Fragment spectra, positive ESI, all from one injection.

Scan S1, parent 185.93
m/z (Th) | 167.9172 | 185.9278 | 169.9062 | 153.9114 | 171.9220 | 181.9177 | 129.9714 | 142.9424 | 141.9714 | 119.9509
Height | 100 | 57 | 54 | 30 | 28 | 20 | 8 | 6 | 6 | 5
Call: Reads as inorganic or metal-containing ion. Estimated probability 0.80. It comes off at 22.4 min.

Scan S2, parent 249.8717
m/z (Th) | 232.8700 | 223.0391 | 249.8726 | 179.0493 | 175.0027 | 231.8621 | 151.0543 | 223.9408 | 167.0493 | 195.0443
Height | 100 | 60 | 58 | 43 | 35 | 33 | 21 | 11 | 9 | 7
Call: Reads as inorganic or metal-containing ion. This scan alone may not settle the call. Estimated probability 0.78. It comes off at 22.5 min.

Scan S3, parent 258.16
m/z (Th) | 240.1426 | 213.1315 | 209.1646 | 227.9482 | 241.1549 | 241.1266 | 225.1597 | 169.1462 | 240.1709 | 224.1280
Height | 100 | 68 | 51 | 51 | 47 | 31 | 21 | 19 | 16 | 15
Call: Unknown. It comes off at 20.2 min.

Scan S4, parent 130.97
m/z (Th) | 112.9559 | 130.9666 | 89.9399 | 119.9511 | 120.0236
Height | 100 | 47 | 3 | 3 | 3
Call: Reads as inorganic or metal-containing ion. Estimated probability 0.80. It comes off at 21.5 min.

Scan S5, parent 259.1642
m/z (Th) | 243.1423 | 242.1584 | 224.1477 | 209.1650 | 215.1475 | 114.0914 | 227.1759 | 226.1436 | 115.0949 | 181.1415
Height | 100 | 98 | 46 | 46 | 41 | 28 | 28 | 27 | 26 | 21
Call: Unassigned. It comes off at 20.6 min.

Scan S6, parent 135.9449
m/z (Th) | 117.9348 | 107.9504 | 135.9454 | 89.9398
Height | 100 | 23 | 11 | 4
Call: Reads as inorganic or metal-containing ion. Estimated probability 0.80. It comes off at 22.1 min.

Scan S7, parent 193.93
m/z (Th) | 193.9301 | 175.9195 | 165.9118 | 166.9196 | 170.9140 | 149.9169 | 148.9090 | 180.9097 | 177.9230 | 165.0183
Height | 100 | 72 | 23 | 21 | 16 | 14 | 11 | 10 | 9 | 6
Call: Reads as inorganic or metal-containing ion. Estimated probability 0.80. It comes off at 22.5 min.

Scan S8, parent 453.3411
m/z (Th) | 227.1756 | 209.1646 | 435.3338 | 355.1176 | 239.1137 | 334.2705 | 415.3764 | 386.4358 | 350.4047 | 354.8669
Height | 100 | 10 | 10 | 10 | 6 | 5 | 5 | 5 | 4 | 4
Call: Possibly a dimer of the ion at 227.1756. It comes off at 20.9 min.

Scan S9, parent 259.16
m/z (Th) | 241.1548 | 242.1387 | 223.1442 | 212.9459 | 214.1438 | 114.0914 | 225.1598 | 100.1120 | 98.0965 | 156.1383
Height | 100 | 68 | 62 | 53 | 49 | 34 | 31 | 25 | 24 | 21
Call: No annotation. It comes off at 22.0 min.

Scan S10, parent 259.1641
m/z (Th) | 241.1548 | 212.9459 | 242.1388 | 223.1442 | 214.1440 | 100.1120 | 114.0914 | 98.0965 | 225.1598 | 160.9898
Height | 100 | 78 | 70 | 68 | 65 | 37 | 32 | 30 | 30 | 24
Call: Unknown. It comes off at 23.2 min.

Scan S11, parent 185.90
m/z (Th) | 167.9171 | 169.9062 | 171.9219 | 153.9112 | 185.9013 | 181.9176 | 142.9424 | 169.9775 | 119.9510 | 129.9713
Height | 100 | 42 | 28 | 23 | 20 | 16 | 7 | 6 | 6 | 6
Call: Reads as inorganic or metal-containing ion. Estimated probability 0.80. It comes off at 21.8 min.

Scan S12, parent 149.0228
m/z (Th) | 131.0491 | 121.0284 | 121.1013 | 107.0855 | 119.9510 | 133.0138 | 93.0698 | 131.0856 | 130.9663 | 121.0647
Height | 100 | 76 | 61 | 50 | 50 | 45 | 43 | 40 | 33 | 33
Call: Not annotated. It comes off at 23.2 min.

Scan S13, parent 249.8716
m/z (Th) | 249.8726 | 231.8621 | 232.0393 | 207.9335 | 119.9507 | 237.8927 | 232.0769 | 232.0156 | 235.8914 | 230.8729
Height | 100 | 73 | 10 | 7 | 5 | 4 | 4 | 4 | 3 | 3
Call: Reads as inorganic or metal-containing ion. Estimated probability 0.80. It comes off at 23.5 min.

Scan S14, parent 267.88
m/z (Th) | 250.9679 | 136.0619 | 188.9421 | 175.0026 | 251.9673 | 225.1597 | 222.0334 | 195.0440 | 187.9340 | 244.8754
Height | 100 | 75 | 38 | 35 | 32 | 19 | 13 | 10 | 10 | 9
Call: Reads as inorganic or metal-containing ion. Estimated probability 0.80. It comes off at 23.3 min.

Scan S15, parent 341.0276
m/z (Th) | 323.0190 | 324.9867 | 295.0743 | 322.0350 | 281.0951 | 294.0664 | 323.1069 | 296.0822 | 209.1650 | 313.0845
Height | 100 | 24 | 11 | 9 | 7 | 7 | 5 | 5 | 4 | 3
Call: No annotation. It comes off at 20.7 min.

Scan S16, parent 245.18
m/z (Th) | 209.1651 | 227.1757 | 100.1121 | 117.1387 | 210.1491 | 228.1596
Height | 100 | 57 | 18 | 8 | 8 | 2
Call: Not annotated. It comes off at 21.4 min.

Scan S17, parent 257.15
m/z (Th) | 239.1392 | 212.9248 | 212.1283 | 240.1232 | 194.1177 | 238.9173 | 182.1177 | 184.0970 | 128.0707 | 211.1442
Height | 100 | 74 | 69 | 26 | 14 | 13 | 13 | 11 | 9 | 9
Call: Not annotated. It comes off at 21.1 min.

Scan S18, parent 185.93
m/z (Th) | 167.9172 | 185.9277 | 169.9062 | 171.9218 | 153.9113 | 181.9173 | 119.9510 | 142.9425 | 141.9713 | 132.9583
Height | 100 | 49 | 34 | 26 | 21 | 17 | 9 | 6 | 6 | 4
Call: Reads as inorganic or metal-containing ion. Estimated probability 0.80. It comes off at 21.4 min.

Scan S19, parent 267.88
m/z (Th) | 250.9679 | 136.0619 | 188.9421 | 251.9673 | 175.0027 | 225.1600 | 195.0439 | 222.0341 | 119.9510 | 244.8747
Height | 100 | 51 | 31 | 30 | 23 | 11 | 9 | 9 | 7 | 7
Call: Reads as inorganic or metal-containing ion. Estimated probability 0.80. It comes off at 22.3 min.

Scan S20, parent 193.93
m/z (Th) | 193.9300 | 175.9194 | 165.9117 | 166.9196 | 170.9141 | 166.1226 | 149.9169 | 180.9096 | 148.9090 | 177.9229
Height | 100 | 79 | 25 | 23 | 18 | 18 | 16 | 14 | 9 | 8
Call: Reads as inorganic or metal-containing ion. Estimated probability 0.80. It comes off at 21.4 min.

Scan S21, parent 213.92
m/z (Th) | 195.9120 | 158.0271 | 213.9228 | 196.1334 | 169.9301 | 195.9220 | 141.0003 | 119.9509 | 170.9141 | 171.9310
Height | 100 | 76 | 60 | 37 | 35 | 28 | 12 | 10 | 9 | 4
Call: Reads as inorganic or metal-containing ion. Estimated probability 0.80. It comes off at 23.3 min.

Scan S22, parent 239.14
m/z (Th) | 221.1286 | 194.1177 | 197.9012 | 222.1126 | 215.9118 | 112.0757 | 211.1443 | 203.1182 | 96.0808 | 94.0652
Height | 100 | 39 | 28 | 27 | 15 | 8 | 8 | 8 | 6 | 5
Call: No confident match or formula. It comes off at 20.4 min.

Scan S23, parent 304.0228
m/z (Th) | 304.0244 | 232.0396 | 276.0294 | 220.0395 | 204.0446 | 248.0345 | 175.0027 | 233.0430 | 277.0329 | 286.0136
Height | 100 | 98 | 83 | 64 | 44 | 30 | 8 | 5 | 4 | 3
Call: Reads as metal adduct ion. Estimated probability 0.57. It comes off at 23.3 min.

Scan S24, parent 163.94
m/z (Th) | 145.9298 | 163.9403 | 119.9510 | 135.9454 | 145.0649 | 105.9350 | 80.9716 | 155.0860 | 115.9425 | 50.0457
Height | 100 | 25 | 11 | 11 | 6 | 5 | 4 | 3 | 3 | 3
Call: Reads as inorganic or metal-containing ion. Estimated probability 0.80. It comes off at 22.9 min.

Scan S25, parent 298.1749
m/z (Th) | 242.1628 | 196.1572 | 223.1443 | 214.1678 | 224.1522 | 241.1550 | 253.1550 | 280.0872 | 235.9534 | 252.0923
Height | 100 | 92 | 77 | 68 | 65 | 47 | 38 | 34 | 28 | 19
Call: Unknown. It comes off at 21.1 min.

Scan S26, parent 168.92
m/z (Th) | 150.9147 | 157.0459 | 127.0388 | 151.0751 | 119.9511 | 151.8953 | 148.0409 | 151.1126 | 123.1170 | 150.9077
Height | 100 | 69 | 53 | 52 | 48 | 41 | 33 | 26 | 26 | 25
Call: No annotation. It comes off at 21.8 min.

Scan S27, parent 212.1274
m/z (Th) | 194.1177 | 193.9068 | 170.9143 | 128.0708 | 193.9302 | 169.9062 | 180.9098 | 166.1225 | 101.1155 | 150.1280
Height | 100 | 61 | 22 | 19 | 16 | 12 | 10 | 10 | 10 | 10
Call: Not annotated. It comes off at 20.6 min.

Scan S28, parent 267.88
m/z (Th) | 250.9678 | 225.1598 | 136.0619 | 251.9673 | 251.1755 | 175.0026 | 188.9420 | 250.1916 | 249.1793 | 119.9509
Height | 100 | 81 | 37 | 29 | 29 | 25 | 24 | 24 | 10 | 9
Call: Reads as inorganic or metal-containing ion. Estimated probability 0.80. It comes off at 21.0 min.

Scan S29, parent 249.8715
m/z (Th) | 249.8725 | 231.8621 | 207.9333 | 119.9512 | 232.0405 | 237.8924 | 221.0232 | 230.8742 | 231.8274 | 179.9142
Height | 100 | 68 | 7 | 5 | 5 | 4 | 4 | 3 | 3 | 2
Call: Reads as inorganic or metal-containing ion. Estimated probability 0.80. It comes off at 21.4 min.

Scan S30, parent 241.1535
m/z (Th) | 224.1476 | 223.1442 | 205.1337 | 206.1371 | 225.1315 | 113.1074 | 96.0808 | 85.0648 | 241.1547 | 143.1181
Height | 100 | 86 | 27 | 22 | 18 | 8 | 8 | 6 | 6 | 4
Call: Not annotated. It comes off at 20.2 min.

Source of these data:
Source given for the study: environmental samples
Acquired on: LTQ Orbitrap Velos Pro
Preparation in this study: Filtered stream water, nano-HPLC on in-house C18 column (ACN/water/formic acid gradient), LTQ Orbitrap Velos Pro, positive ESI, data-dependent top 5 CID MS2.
Material: stream water
Treatment: DBNPA biocide
Setting: East Elk stream
Health: hydraulic fracturing unimpacted
Microcosm type: biotic
Time: day 0
Study: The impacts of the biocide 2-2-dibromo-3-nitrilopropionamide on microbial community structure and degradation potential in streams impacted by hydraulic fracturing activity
